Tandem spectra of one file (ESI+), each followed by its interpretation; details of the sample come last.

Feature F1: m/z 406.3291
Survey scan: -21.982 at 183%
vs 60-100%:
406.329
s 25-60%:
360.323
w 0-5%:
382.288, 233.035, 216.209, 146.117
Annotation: Tentative composition C23H45NNaO3+. This scan alone may not settle the call. Confidence 0.70. Retention 5.1 min. Collision energy 21.
Fragment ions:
- m/z 146.117 C7H16NO2+
- m/z 360.323 C22H43NNaO+ loss of CH2O2
- m/z 406.329 C23H45NNaO3+ precursor

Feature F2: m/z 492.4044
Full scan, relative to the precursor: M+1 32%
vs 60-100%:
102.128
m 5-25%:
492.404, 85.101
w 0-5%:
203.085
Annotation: [M+H]+ of C30H53NO4; best candidate, uncertain: CCCCCCNC(=O)CCC(C)C1CCC2C3C(O)CC4CC(O)CCC4(C)C3CC(O)C12C. Confidence 0.51. Retention 5.1 min. Collision energy 21.
Fragment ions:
- m/z 85.101 C6H13+
- m/z 102.128 C6H16N+
- m/z 492.404 C30H54NO4+ precursor
Ranked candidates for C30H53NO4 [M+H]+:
- CCCCCCNC(=O)CCC(C)C1CCC2C3C(O)CC4CC(O)CCC4(C)C3CC(O)C12C 0.51
- CCCCCCNC(=O)CCC(C)C1CCC2C3C(O)C(O)C4CC(O)CCC4(C)C3CCC12C (in silico) 0.04
- other 0.45

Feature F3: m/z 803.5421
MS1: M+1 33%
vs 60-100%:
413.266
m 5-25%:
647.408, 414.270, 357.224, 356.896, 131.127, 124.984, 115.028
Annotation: Tentative composition C48H76NaO8+. This scan alone may not settle the call. Confidence 0.90. Retention 5.1 min. Collision energy 21.
Fragment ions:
- m/z 124.984 C3H2NaO4+
- m/z 357.224 C17H34NaO6+
- m/z 413.266 C24H38NaO4+

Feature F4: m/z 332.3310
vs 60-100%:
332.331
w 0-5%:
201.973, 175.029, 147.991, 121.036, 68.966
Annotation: Tentative composition C23H42N+. Retention 5.1 min. Collision energy 21.

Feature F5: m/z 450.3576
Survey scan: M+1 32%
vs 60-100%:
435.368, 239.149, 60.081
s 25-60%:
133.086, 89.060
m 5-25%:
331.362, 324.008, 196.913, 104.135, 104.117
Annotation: Ion formula C27H48NO4+; adduct and structure open. This scan alone may not settle the call. Retention 5.1 min. Collision energy 21.

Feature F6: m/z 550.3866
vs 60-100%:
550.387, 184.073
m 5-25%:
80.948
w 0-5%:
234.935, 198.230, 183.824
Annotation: Ion C28H57NO7P+, likely [M+H]+ of C28H56NO7P; structure open. Likely class: Glycerophospholipids. Confidence 0.91. Retention 5.1 min. Collision energy 21.
Fragment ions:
- m/z 184.073 C5H15NO4P+
- m/z 550.387 C28H57NO7P+ precursor

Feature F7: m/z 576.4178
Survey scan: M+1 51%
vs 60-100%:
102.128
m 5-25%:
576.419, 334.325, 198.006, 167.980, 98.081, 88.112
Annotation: Unassigned. Retention 5.1 min. Collision energy 21.

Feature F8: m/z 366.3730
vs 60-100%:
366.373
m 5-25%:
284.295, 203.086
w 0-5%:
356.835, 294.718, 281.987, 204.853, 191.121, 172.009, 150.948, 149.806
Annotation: Ion formula C24H48NO+; adduct and structure open. This scan alone may not settle the call. Retention 5.1 min. Collision energy 21.

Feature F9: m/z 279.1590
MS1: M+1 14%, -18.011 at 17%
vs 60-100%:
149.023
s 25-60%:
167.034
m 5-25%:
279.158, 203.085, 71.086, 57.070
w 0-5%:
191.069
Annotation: [M+H]+ of C16H22O4; best candidate, uncertain: MEHP, CCCCC(CC)COC(=O)c1ccccc1C(=O)O. Confidence 0.67. Retention 5.2 min. Collision energy 21.
Fragment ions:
- m/z 57.070 C4H9+
- m/z 71.086 C5H11+
- m/z 149.023 C8H5O3+
- m/z 167.034 C8H7O4+
- m/z 279.158 C16H23O4+ precursor
Ranked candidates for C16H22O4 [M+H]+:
- MEHP, CCCCC(CC)COC(=O)c1ccccc1C(=O)O 0.67
- Octyl hydrogen phthalate, CCCCCCCCOC(=O)c1ccccc1C(=O)O 0.04
- other 0.29

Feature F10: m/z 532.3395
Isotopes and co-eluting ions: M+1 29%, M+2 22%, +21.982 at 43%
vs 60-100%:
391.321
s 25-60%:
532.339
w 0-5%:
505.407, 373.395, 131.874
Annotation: Tentative composition C27H51NO7P+. Likely class: Glycerophospholipids. Confidence 0.81. Retention 5.2 min. Collision energy 21.
Fragment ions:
- m/z 391.321 C25H43O3+
- m/z 532.339 C27H51NO7P+ precursor

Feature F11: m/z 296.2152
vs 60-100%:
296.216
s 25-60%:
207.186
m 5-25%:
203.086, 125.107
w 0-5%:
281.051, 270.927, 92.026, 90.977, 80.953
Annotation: Candidate ion formulas, none certain: C16H30N3S+ 0.50. Retention 5.2 min. Collision energy 21.

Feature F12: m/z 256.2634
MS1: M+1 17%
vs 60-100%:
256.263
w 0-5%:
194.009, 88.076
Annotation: Ion formula C16H34NO+; adduct and structure open. Possibly formed in the source. Retention 5.2 min. Collision energy 21.

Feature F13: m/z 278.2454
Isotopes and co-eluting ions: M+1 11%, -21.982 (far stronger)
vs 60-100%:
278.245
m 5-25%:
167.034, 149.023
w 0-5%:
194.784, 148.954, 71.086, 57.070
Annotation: No annotation. Retention 5.2 min. Collision energy 21.

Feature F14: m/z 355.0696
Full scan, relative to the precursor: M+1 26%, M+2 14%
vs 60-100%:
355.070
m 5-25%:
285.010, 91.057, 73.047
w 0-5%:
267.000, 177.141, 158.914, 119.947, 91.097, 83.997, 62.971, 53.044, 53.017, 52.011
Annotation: Likely siloxane background ion. Confidence 0.95. Retention 5.2 min. Collision energy 21.

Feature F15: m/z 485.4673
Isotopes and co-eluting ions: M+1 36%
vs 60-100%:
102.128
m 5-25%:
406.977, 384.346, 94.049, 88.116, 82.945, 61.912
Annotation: Tentative composition C29H61N2O3+. This scan alone may not settle the call. Confidence 0.70. Retention 5.2 min. Collision energy 21.
Fragment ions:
- m/z 94.049 C2H8NO3+
- m/z 102.128 C6H16N+

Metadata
Organism: Homo sapiens; human cytomegalovirus
Mass spectrometer: Thermo Orbitrap Exploris 240
Study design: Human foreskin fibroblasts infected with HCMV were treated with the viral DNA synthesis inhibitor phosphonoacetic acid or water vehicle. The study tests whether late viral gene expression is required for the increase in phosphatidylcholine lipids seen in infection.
Run details: material: cultured primary fibroblast cells; strain: primary human foreskin fibroblasts (HFF); method: positive mode, reversed phase C18; time: 72 hours post infection; treatment: HCMV infection with vehicle (water)
Data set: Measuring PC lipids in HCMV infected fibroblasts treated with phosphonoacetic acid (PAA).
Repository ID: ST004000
